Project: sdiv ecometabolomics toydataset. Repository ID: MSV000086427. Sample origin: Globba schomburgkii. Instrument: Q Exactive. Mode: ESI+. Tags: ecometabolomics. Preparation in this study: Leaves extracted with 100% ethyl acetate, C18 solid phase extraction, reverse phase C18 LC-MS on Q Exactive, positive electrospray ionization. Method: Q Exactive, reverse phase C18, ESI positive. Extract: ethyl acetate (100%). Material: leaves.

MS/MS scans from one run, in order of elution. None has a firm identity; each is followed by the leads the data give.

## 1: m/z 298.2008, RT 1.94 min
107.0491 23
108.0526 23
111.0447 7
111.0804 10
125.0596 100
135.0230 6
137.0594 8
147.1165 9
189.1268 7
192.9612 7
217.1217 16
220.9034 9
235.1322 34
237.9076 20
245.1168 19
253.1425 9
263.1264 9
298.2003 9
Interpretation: Best ion formula, uncertain: C16H28NO4+.
Fragment ions: m/z 107.0491 C7H7O+; m/z 111.0447 C6H7O2+; m/z 111.0804 C7H11O+; m/z 125.0596 C7H9O2+; m/z 137.0594 C8H9O2+; m/z 147.1165 C11H15+; m/z 189.1268 C13H17O+; m/z 217.1217 C14H17O2+ loss of C2H11NO2; m/z 235.1322 C14H19O3+ loss of C2H9NO; m/z 253.1425 C14H21O4+ loss of C2H7N; m/z 298.2003 C16H28NO4+ precursor

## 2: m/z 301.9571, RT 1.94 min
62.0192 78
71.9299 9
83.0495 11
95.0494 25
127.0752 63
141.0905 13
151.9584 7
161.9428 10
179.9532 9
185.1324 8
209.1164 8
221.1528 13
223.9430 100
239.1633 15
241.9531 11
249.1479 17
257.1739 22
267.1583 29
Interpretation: Likely inorganic or metal-containing ion.

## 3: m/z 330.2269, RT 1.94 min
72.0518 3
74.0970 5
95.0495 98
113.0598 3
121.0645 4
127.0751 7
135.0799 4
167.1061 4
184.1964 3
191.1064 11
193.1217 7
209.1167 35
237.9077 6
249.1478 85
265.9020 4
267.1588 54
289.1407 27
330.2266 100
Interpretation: Tentatively Arteether, CCOC1OC2OC3(C)CCC4C(C)CCC(C1C)C24OO3 (C17H28O5, [M+NH4]+).
Structure candidates for C17H28O5 [M+NH4]+, most likely first: Arteether, CCOC1OC2OC3(C)CCC4C(C)CCC(C1C)C24OO3, p=0.51; other, p=0.49
Fragment ions: m/z 95.0495 C6H7O+; m/z 127.0751 C7H11O2+; m/z 167.1061 C10H15O2+; m/z 249.1478 C15H21O3+ loss of C2H11NO2; m/z 267.1588 C15H23O4+ loss of C2H9NO; m/z 330.2266 C17H32NO5+ precursor

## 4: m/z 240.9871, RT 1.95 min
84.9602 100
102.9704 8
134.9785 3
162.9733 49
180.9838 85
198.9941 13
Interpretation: Likely inorganic or metal-containing ion.

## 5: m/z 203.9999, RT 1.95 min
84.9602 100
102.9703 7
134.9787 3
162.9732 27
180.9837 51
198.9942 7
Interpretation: Likely inorganic or metal-containing ion.

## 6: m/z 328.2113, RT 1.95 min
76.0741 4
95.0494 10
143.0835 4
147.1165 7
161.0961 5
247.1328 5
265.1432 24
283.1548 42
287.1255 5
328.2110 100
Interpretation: Best ion formula, uncertain: C17H30NO5+. This scan alone may not settle the call.
Fragment ions: m/z 95.0494 C6H7O+; m/z 147.1165 C11H15+; m/z 161.0961 C11H13O+; m/z 247.1328 C15H19O3+ loss of C2H11NO2; m/z 265.1432 C15H21O4+ loss of C2H9NO; m/z 283.1548 C15H23O5+ loss of C2H7N; m/z 328.2110 C17H30NO5+ precursor

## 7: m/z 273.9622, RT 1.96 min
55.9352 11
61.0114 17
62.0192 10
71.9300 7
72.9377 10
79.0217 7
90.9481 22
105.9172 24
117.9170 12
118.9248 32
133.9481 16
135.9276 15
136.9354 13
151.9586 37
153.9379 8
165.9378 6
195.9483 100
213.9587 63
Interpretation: Likely inorganic or metal-containing ion.

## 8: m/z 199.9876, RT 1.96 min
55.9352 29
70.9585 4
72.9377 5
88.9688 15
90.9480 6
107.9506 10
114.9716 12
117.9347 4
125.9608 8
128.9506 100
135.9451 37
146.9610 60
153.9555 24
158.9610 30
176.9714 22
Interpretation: Likely inorganic or metal-containing ion.
